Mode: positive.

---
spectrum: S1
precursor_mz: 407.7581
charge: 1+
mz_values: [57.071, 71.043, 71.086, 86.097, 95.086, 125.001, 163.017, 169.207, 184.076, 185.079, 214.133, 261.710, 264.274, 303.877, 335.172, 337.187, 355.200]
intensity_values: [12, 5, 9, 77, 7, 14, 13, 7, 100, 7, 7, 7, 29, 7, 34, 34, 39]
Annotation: By mass alone: 95.086 C7H11+, 86.097 C5H12N+, 71.086 C5H11+, 57.071 C4H9+. Retention 4.1 min.

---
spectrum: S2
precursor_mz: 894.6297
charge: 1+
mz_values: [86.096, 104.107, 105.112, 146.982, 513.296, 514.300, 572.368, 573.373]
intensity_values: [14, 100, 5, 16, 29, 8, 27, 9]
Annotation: By mass alone: 104.107 C5H14NO+, 86.096 C5H12N+. Retention 4.3 min.

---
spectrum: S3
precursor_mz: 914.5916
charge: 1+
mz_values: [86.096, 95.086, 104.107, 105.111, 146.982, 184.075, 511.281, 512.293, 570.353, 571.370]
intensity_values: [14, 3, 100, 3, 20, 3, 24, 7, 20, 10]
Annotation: By mass alone: 104.107 C5H14NO+, 86.096 C5H12N+. Retention 4.0 min.

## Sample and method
Species: Mus musculus
MS platform: Q-Exactive
Preparation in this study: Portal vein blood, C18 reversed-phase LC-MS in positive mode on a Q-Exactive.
Material: portal vein blood
Latitude and longitude as deposited: 32.84 N, 117.26 W
Medium: high-fat diet
Treatment: air (control)
Genotype: LDLR knockout
Time: 8 weeks
Method: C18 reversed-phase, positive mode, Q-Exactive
Study: Mouse Blood Metabolites
